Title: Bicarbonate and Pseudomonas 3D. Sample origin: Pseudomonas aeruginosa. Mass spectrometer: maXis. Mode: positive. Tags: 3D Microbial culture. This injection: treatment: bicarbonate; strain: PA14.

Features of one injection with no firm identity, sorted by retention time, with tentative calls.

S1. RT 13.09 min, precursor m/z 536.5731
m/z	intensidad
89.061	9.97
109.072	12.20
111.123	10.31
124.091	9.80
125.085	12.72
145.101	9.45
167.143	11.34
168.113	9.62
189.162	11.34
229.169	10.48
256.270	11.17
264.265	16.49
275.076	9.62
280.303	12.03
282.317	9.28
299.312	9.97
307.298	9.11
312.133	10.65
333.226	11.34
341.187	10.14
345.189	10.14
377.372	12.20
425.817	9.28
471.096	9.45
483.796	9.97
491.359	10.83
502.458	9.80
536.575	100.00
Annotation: Ion formula probably C36H74NO+. A better scan would help confirm this. Some main peaks are unassigned, so the spectrum may be mixed.

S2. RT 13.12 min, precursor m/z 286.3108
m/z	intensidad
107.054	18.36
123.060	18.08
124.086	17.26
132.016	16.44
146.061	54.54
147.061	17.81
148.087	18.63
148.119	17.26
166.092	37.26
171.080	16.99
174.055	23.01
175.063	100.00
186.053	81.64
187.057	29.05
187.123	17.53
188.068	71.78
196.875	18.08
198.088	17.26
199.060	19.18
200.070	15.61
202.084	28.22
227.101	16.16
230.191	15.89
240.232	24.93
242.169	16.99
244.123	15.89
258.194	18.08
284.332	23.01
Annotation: Ion formula probably C18H40NO+. Some main peaks are unassigned, so the spectrum may be mixed.

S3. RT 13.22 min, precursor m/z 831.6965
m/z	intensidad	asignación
138.058	5.55
184.072	100.00	C5H15NO4P+
184.098	10.12	C9H14NO3+
186.075	6.39
189.053	4.19
200.955	5.86
216.925	7.31
226.952	5.18
242.928	4.57
343.030	4.26
352.893	6.47
369.339	5.25
423.803	5.02
429.086	4.64
633.583	5.10	C41H77O4+ loss of C6H19N2O3P
647.615	5.02	C46H79O+ loss of CH17N2O6P
689.662	6.09	C41H90N2O3P+ loss of C6H6O4
690.683	4.03
695.723	4.49
762.486	7.99
767.242	4.03
768.723	4.64
828.974	5.18
829.676	8.29
Annotation: Ion formula probably C47H96N2O7P+.
